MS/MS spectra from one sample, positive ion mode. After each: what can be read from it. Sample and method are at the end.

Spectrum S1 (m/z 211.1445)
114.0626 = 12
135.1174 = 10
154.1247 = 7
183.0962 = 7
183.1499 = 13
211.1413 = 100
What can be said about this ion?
Best ion formula, uncertain: C11H19N2O2+. tR 500 s.

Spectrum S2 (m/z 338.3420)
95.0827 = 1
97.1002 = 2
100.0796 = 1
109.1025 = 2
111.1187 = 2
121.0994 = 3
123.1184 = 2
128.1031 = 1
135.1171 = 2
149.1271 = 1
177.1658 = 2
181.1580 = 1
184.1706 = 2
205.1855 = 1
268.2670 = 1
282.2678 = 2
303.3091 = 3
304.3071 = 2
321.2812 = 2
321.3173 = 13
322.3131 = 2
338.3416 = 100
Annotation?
Tentatively the lipid FA 22:1 amide (C22H43NO, [M+H]+). tR 511 s.
Peaks: m/z 338.3416 C22H44NO+ precursor | m/z 322.3131 C21H40NO+ | m/z 321.3173 C22H41O+ | m/z 184.1706 C11H22NO+ | m/z 181.1580 C12H21O+ | m/z 135.1171 C10H15+ | m/z 123.1184 C9H15+ | m/z 121.0994 C9H13+ | m/z 109.1025 C8H13+ | m/z 97.1002 C7H13+

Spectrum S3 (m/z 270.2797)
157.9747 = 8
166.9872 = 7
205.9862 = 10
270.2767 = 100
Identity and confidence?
Ion formula C17H36NO+; adduct and structure open. This scan alone may not settle the call. tR 492 s.

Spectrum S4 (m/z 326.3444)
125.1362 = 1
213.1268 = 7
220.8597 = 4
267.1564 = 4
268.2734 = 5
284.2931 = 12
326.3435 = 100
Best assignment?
Best ion formula, uncertain: C21H44NO+. This scan alone may not settle the call. tR 502 s.
Chance of each structure for C21H43NO [M+H]+: 31% N-propan-2-yloctadecanamide, CCCCCCCCCCCCCCCCCC(=O)NC(C)C | 69% not listed
Peaks: m/z 326.3435 C21H44NO+ precursor | m/z 284.2931 C18H38NO+

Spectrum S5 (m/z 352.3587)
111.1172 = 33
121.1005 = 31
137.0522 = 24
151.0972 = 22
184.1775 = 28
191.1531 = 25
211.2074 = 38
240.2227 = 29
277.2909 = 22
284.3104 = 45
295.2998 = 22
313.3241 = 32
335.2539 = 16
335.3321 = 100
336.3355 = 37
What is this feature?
Neutral losses: NH3 to 335.3321. Tentative formulas, best first: C23H46NO+ 0.71. If right, neutral C23H45NO, [M+H]+. Under C23H46NO+: assigned ions: 335.3321 C23H43O+, 295.2998 C20H39O+, 277.2909 C20H37+, 211.2074 C14H27O+, 121.1005 C9H13+, 111.1172 C8H15+. tR 522 s.

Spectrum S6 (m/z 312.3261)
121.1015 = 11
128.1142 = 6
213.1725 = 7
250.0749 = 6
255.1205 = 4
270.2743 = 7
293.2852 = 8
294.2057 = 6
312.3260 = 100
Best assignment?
Best ion formula, uncertain: C20H42NO+. This scan alone may not settle the call. tR 505 s.

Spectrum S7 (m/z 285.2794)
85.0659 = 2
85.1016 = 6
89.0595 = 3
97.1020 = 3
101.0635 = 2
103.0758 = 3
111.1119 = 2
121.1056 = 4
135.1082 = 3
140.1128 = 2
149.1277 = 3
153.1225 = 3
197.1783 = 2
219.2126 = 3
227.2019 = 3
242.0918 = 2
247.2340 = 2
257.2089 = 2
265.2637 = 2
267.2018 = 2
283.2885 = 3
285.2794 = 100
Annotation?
Best ion formula, uncertain: C18H37O2+. tR 494 s.

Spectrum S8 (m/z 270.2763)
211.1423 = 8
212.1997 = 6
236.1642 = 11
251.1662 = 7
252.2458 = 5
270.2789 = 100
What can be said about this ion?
Best ion formula, uncertain: C17H36NO+. This scan alone may not settle the call. tR 533 s.

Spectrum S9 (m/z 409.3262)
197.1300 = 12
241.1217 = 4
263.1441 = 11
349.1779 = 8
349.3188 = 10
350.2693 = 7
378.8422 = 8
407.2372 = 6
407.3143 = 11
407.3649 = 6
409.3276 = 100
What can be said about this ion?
Ion formula C23H46NaO4+; adduct and structure open. Another ion of the same compound would help confirm this. tR 505 s.

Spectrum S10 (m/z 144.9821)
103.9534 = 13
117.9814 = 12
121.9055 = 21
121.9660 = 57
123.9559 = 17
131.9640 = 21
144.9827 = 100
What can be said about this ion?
Best ion formula, uncertain: C5H2N2NaS+. This scan alone may not settle the call. Much of the strong signal is not assigned to this ion. tR 501 s.

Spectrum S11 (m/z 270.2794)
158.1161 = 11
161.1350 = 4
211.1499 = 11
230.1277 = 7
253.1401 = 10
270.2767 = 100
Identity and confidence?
Best ion formula, uncertain: C17H36NO+. This scan alone may not settle the call. tR 531 s.

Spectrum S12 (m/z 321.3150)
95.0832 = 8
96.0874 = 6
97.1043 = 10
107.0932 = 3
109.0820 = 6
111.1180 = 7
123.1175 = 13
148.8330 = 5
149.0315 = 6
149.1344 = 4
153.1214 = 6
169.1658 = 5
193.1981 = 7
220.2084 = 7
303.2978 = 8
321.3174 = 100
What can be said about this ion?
Best ion formula, uncertain: C22H41O+. This scan alone may not settle the call. tR 506 s.

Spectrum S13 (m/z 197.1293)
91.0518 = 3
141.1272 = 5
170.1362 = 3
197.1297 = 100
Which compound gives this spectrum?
Likely formula C10H16N2O2 ([M+H]+, ion C10H17N2O2+). This scan alone may not settle the call. tR 503 s.
Peaks: m/z 197.1297 C10H17N2O2+ precursor | m/z 141.1272 C9H17O+ | m/z 91.0518 C2H7N2O2+

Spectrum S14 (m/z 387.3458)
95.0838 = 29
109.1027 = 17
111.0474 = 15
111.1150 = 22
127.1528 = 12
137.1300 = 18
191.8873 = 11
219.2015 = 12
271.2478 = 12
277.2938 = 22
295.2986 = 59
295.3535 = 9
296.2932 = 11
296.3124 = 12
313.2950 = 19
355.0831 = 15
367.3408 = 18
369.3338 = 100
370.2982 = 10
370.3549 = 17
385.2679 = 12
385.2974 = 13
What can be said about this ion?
Tentatively the lipid MG 20:0 (C23H46O4, [M+H]+). tR 505 s.

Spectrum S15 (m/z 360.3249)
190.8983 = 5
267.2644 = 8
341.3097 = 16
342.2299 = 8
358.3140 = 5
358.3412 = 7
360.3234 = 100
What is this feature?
Ion formula C22H43NNaO+; adduct and structure open. Another ion of the same compound would help confirm this. tR 507 s.

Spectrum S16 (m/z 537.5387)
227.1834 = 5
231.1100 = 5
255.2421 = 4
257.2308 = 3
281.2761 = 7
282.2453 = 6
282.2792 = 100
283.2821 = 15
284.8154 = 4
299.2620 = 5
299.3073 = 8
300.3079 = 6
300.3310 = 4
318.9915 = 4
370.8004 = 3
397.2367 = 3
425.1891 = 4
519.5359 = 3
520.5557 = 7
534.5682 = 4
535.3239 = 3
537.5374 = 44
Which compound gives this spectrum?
Tentatively N-[2-(hexadecanoylamino)ethyl]hexadecanamide, CCCCCCCCCCCCCCCC(=O)NCCNC(=O)CCCCCCCCCCCCCCC or a related isomer (C34H68N2O2, [M+H]+). Likely class: Fatty Acyls. This scan alone may not settle the call. tR 504 s.
Chance of each structure for C34H68N2O2 [M+H]+: 53% N-[2-(hexadecanoylamino)ethyl]hexadecanamide, CCCCCCCCCCCCCCCC(=O)NCCNC(=O)CCCCCCCCCCCCCCC | 47% not listed
Peaks: m/z 537.5374 C34H69N2O2+ precursor | m/z 299.3073 C18H39N2O+ | m/z 282.2792 C18H36NO+ | m/z 282.2453 C17H32NO2+ | m/z 255.2421 C15H31N2O+

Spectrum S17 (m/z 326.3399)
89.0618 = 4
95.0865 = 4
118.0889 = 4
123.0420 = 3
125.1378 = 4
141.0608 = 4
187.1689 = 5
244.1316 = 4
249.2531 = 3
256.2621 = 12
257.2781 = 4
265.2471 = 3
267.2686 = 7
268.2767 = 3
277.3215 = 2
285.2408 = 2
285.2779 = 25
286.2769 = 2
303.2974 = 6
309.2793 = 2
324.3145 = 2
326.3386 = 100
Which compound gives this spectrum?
Best ion formula, uncertain: C21H44NO+. This scan alone may not settle the call. tR 494 s.

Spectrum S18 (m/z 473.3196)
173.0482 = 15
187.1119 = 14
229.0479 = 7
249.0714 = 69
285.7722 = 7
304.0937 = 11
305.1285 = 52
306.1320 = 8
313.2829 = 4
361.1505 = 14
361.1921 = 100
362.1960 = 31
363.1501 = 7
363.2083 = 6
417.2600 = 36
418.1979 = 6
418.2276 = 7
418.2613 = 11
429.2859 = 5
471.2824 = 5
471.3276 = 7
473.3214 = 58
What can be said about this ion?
Likely formula C29H45O3P ([M+H]+, ion C29H46O3P+). tR 508 s.

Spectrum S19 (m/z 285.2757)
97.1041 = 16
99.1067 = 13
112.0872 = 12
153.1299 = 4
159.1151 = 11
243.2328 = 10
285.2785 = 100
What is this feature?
Best ion formula, uncertain: C18H37O2+. This scan alone may not settle the call. tR 492 s.

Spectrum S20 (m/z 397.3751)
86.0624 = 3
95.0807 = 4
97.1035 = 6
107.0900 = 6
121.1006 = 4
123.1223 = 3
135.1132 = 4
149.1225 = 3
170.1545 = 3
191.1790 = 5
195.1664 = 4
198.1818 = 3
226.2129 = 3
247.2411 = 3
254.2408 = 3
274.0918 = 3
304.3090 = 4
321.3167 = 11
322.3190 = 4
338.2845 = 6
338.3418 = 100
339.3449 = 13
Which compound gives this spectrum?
Likely formula C24H48N2O2 ([M+H]+, ion C24H49N2O2+). tR 506 s.
Peaks: m/z 338.3418 C22H44NO+ | m/z 321.3167 C22H41O+ | m/z 191.1790 C14H23+ | m/z 135.1132 C5H15N2O2+

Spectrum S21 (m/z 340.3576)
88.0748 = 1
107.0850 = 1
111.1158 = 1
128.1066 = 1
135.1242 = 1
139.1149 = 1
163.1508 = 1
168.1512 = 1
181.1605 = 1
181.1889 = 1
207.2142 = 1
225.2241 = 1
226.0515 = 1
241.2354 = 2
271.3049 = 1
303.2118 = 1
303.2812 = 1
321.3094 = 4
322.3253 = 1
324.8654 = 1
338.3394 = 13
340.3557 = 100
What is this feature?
Ion formula C22H46NO+; adduct and structure open. This scan alone may not settle the call. tR 519 s.

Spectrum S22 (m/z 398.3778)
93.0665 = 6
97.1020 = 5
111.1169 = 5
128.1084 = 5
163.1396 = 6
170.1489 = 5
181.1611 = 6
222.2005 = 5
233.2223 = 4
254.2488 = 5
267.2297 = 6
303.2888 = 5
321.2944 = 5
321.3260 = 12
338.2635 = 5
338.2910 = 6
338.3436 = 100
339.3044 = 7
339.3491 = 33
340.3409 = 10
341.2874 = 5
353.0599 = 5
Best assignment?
Best ion formula, uncertain: C24H49N2O2+. The selected precursor is its M+1 isotope peak. tR 507 s.

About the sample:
Organism or sample type: Staphylococcus lugdunensis
Instrument: maXis
Setting: healthy human skin isolate
Material: bacterial culture supernatant extract
Extract: methanol
Medium: Tryptic Soy Broth
Data set: Staphylococcus healthy skin isolates
